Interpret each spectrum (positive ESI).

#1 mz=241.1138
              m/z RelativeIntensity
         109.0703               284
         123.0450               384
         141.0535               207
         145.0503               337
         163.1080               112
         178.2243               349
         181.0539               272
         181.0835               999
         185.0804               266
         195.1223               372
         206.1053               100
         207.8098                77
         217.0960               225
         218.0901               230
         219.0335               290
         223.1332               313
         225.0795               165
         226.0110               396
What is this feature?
Precursor loses C5H8O4 to 109.0703. No formula scored well. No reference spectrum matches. RT = 136 s

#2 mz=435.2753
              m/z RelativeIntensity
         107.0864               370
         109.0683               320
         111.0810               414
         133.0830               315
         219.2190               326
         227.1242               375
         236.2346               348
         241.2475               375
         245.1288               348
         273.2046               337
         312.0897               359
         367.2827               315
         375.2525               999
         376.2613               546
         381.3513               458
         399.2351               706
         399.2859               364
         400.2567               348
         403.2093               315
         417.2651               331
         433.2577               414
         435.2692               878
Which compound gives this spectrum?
Precursor loses H2O to 417.2651, C2H4O2 to 375.2525. Small ions: 107.0864 C8H11+. No formula scored well. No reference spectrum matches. RT = 283 s

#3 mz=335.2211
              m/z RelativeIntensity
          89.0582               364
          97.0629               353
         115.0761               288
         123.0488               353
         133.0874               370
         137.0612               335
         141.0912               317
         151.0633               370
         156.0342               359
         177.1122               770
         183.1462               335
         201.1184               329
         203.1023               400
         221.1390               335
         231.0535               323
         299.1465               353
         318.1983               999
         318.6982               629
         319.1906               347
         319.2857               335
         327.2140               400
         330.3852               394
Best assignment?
Best ion formula, uncertain: C20H31O4+. This scan alone may not settle the call. Much of the strong signal is not assigned to this ion. RT = 186 s

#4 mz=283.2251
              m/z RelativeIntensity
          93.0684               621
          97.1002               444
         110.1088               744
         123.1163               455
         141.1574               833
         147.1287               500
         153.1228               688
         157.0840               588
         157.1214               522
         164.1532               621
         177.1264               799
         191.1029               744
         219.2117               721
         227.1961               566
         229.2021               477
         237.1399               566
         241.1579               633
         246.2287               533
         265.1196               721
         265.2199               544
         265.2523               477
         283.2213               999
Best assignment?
Small ions: 97.1002 C7H13+. No formula scored well. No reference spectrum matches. RT = 395 s

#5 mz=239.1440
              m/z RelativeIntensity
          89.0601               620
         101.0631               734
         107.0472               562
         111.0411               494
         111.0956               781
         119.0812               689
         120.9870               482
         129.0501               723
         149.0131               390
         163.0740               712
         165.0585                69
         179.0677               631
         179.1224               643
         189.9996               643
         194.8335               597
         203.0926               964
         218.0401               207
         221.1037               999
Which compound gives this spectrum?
Precursor loses C2H4O2 to 179.1224. Small ions: 89.0601 C4H9O2+. No formula scored well. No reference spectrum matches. RT = 109 s

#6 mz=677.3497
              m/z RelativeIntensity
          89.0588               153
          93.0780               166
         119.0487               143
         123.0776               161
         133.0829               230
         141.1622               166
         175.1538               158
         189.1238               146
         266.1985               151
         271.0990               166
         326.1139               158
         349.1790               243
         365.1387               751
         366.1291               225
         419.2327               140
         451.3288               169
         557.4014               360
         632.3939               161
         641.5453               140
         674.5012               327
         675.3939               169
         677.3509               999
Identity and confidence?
Small ions: 141.1622 C10H21+, 89.0588 C4H9O2+. No formula scored well. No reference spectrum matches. RT = 385 s

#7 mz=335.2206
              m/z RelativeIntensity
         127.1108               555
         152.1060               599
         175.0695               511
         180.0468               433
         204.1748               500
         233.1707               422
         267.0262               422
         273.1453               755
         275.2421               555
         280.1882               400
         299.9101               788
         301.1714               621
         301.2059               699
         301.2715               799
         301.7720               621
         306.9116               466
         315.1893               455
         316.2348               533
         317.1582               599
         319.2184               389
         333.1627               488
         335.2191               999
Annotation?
Best ion formula, uncertain: C18H32NaO4+. Another ion of the same compound would help confirm this. Much of the strong signal is not assigned to this ion. RT = 329 s

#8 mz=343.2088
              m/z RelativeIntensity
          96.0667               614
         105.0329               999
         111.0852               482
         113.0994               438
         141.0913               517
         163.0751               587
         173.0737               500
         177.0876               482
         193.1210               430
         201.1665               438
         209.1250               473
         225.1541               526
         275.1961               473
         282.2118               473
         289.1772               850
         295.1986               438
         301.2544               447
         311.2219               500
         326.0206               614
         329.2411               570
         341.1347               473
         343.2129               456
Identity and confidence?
Precursor loses 3 H2O to 289.1772. No formula scored well. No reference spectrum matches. RT = 271 s

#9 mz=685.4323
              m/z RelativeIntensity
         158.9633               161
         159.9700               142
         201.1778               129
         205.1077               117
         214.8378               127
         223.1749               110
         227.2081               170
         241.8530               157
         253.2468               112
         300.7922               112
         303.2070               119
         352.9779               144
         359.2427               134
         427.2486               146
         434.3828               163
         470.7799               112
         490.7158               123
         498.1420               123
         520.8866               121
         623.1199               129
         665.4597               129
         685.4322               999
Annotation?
Best ion formula, uncertain: C42H63NaO4P+. Another ion of the same compound would help confirm this. Much of the strong signal is not assigned to this ion. RT = 540 s

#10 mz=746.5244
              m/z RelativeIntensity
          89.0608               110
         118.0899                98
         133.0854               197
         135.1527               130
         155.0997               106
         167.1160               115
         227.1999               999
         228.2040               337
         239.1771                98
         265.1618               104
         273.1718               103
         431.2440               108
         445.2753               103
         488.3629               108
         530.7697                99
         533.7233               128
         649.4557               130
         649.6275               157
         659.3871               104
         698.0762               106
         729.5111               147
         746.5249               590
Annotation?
Best ion formula, uncertain: C36H76NO14+. The call may need more than this one scan. RT = 388 s

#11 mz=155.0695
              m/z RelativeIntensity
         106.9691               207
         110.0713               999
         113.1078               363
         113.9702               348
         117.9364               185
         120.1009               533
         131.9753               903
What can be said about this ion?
Small ions: 120.1009 C5H14NO2+. No formula scored well. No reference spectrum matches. RT = 125 s

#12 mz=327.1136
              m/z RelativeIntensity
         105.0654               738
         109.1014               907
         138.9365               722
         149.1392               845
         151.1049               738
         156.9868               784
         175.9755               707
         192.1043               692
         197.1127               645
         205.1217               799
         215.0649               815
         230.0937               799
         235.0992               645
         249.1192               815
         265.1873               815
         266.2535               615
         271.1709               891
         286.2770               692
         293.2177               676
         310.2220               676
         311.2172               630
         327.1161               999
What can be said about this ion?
Small ions: 109.1014 C8H13+. No formula scored well. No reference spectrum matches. RT = 315 s

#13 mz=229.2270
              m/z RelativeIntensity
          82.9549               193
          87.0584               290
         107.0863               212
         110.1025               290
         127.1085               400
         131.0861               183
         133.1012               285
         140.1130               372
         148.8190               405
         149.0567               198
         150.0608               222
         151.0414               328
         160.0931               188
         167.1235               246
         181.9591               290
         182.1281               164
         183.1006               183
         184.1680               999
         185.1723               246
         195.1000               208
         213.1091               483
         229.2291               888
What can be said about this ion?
Best ion formula, uncertain: C13H29N2O+. The call may need more than this one scan. Much of the strong signal is not assigned to this ion. RT = 199 s

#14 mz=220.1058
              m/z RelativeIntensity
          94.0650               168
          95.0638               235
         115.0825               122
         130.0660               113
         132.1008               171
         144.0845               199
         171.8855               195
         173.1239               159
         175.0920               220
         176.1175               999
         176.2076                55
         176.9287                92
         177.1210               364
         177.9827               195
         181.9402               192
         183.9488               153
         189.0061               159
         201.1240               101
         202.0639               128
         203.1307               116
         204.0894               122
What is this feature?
Small ions: 94.0650 C6H8N+. No formula scored well. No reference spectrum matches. RT = 47 s

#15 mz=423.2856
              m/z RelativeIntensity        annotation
          95.0853                30
          97.0670                39
         127.0728                30
         149.1345                42
         155.0996                34
         196.0788                37
         240.2318               999       C15H30NO+
         241.2327               338
         262.1469                36
         273.1093                38
         285.0442                39
         294.2158                34
         296.1216                30
         319.1121                37
         344.1116                37
         365.1599                30
         374.3185                32
         388.2339                32
         415.7396                45
         421.2151                36
         421.2693                35
         423.2894               501 C20H43N2O5S+ (precursor)
What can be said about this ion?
Likely CCCCCCCCCCCC(=O)NCCC[N+](C)(C)CC(O)CS(=O)(=O)[O-] or a close isomer (C20H42N2O5S, [M+H]+). Class: Fatty Acyls. This scan alone may not settle the call. Estimated probability 0.70. RT = 282 s.
Candidates for C20H42N2O5S [M+H]+, with the chance of each: CCCCCCCCCCCC(=O)NCCC[N+](C)(C)CC(O)CS(=O)(=O)[O-] 70% | none of these 30%

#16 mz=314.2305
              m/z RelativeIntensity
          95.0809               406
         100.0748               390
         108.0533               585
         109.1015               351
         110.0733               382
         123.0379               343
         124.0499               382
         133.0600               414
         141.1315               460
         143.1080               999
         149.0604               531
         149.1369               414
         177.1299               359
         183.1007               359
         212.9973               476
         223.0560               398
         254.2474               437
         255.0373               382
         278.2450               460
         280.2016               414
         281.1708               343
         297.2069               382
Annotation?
Small ions: 109.1015 C8H13+. No formula scored well. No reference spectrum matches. RT = 305 s

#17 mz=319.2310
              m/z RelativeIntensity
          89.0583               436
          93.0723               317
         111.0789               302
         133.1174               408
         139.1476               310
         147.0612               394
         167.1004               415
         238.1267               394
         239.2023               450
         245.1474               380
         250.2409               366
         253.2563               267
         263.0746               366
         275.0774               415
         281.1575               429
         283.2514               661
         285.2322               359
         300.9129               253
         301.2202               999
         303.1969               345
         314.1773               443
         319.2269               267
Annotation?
Precursor loses H2O to 301.2202. Small ions: 139.1476 C10H19+, 89.0583 C4H9O2+. No formula scored well. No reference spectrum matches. RT = 331 s

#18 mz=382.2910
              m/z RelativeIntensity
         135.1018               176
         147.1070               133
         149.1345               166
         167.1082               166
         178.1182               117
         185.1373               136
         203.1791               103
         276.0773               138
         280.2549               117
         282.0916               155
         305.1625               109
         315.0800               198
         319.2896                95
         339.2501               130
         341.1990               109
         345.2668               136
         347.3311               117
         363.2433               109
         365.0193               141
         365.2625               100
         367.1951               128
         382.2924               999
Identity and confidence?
Precursor loses NH3 to 365.2625. Small ions: 135.1018 C6H15O3+. No formula scored well. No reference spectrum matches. RT = 366 s

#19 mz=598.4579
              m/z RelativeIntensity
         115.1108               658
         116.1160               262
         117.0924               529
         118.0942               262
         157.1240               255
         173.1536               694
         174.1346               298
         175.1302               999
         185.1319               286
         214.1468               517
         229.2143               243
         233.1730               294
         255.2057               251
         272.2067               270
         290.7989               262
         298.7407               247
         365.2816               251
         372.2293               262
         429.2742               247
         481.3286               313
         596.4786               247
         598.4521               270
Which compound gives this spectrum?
No formula scored well. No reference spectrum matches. RT = 545 s

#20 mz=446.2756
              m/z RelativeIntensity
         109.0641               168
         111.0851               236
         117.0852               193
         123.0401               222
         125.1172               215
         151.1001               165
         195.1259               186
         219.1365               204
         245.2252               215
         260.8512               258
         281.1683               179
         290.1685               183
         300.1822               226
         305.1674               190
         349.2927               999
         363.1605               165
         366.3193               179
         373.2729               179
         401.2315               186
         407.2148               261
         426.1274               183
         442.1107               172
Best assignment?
Best ion formula, uncertain: C19H44NO8S+. This scan alone may not settle the call. Much of the strong signal is not assigned to this ion. RT = 362 s

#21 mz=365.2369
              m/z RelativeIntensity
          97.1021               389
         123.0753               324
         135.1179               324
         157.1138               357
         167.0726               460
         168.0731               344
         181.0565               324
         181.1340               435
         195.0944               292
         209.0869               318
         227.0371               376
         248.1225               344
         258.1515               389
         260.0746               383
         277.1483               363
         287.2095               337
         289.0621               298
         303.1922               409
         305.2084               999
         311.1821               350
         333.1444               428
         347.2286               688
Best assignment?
Small ions: 135.1179 C10H15+, 97.1021 C7H13+. No formula scored well. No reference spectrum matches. RT = 234 s

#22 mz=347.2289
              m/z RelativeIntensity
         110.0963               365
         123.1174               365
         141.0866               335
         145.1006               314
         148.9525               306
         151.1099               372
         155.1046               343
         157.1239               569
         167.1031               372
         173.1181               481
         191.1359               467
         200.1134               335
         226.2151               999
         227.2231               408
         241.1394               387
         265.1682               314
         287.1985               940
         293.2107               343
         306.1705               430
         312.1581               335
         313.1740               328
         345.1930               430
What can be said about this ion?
Small ions: 123.1174 C9H15+, 110.0963 C7H12N+. No formula scored well. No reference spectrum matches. RT = 281 s

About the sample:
Organism: Homo sapiens
Instrument: maXis
Method: C18 positive ESI, maXis Q-TOF
Time: week 8
Treatment: personal products resumed
Material: skin swab, Arm
Clinical group: healthy
Data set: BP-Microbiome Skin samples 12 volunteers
